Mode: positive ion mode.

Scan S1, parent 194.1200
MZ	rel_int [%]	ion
194.1173	100.0	precursor
177.1639	89.6
135.0439	52.4	C8H7O2+ (C3H9N lost)
89.0598	51.7
170.9735	37.0
121.1014	33.3	C9H13+ (C2H3NO2 lost)
95.0854	24.7	C7H11+ (C4H5NO2 lost)
107.0854	23.7	C8H11+ (C3H5NO2 lost)
135.1170	22.4	C10H15+ (CHNO2 lost)
58.0656	18.2	C3H8N+ (C8H8O2 lost)
81.0700	14.6	C6H9+ (C5H7NO2 lost)
133.0857	13.1
177.0909	12.4	C11H13O2+ (NH3 lost)
93.0701	12.3	C7H9+ (C4H7NO2 lost)
163.0755	11.8	C10H11O2+ (CH5N lost)
141.9699	7.4
142.9781	7.2
167.0703	7.0
Annotation?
Ion C11H16NO2+, likely [M+H]+ of C11H15NO2; structure open. Confidence 0.84. Observed at 0.1 min.

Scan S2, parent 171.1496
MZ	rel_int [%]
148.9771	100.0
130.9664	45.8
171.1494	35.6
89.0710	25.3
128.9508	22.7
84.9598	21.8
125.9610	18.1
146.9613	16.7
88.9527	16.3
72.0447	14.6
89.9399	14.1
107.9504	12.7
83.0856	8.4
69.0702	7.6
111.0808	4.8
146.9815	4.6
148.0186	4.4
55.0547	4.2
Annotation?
Best ion formula, uncertain: C9H19N2O+. Much of the strong signal is not assigned to this ion. Observed at 0.1 min.

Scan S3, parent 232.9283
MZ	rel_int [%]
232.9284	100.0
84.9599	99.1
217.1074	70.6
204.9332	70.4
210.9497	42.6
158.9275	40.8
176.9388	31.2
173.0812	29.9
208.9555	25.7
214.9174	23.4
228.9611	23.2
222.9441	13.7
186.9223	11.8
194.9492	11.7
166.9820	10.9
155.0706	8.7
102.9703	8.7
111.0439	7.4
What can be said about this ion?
Likely inorganic or metal-containing ion. Confidence 0.80. Observed at 0.2 min.

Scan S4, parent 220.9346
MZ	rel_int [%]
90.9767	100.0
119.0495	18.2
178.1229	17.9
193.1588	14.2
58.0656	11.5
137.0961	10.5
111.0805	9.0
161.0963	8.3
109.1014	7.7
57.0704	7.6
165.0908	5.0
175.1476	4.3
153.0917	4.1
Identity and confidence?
Likely inorganic or metal-containing ion. A better scan would help confirm this. Confidence 0.78. Observed at 0.2 min.

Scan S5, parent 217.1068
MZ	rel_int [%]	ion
155.0704	100.0	C8H11O3+ (C2H6O2 lost)
217.1065	97.1	precursor
173.0809	90.4	C8H13O4+ (C2H4O lost)
194.9437	64.8
111.0441	56.6	C6H7O2+ (C4H10O3 lost)
129.0699	25.1
129.0546	15.6	C6H9O3+ (C4H8O2 lost)
84.9600	15.5
101.0599	14.5	C5H9O2+ (C5H8O3 lost)
199.0966	13.7	C10H15O4+ (H2O lost)
83.0492	13.6	C5H7O+ (C5H10O4 lost)
89.0597	13.3	C4H9O2+ (C6H8O3 lost)
174.0847	9.6
192.9485	5.6
55.0548	5.3	C4H7+ (C6H10O5 lost)
194.9729	5.1
143.0853	4.2
69.0703	4.1	C5H9+ (C5H8O5 lost)
Which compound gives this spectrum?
Tentatively Lactone G (AA-DEG), O=C1CCCCC(=O)OCCOCCO1 or a related isomer (C10H16O5, [M+H]+). Confidence 0.59. Observed at 0.2 min.
Chance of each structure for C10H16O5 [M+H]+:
- 37% Lactone G (AA-DEG), O=C1CCCCC(=O)OCCOCCO1
- 63% none of these

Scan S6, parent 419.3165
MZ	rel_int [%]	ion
71.0859	100.0	C5H11+
149.0236	81.8	C8H5O3+
85.1014	57.9	C6H13+
57.0704	50.3	C4H9+
90.9769	10.4
276.9350	6.9
157.1571	5.6
78.9090	4.6
What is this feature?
Ion C26H43O4+, likely [M+H]+ of C26H42O4; structure open. Confidence 0.97. Observed at 0.2 min.
Chance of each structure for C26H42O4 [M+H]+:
- 30% Diisononyl phthalate, CC(C)CCCCCCOC(=O)c1ccccc1C(=O)OCCCCCCC(C)C
- 5% Bis(3,5,5-trimethylhexyl) phthalate, CC(CCOC(=O)c1ccccc1C(=O)OCCC(C)CC(C)(C)C)CC(C)(C)C
- 3% bis(2,4-dimethylheptyl) benzene-1,2-dicarboxylate, CCCC(C)CC(C)COC(=O)c1ccccc1C(=O)OCC(C)CC(C)CCC
- 62% none of these

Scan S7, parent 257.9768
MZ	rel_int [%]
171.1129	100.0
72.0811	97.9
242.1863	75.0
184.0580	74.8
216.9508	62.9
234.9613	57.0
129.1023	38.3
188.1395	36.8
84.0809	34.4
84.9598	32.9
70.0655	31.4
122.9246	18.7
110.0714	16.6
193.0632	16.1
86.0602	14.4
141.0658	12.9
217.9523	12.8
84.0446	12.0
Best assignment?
Likely inorganic or metal-containing ion. A better scan would help confirm this. Confidence 0.78. Observed at 0.3 min.

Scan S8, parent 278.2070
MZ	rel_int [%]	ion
84.0810	100.0	C5H10N+ (C7H18N2O4 lost)
278.2071	74.3	precursor
128.0707	53.8	C6H10NO2+ (C6H18N2O2 lost)
112.1121	51.8	C7H14N+ (C5H14N2O4 lost)
223.1443	48.3
129.1387	44.9	C7H17N2+ (C5H11NO4 lost)
72.0811	38.4	C4H10N+
204.1232	34.5	C9H18NO4+ (C3H10N2 lost)
225.1236	29.4
130.0863	29.0	C6H12NO2+ (C6H16N2O2 lost)
186.1125	27.5	C9H16NO3+ (C3H12N2O lost)
128.1071	21.3	C7H14NO+ (C5H14N2O3 lost)
70.0655	16.8	C4H8N+
81.0337	16.1	C5H5O+ (C7H23N3O3 lost)
243.1343	15.5
164.1069	14.6	C10H14NO+ (C2H14N2O3 lost)
242.1864	13.8	C12H24N3O2+ (2 H2O lost)
155.1180	13.6
Best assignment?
Ion C12H28N3O4+, likely [M+H]+ of C12H27N3O4; structure open. Confidence 0.71. Observed at 0.3 min.
Chance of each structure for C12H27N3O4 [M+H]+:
- 7% NCCCNCCCCNCC(=O)C(O)C(O)CO (in silico)
- 5% NCCCNCCCCNC(=O)CC(O)C(O)CO (in silico)
- 88% none of these

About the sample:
Organism: Rattus norvegicus
MS platform: Q Exactive
Study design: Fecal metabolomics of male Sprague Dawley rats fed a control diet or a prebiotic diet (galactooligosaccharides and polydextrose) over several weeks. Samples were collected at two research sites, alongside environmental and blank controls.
Sample metadata: material: feces
Dataset: ONR RatStudy
Accession: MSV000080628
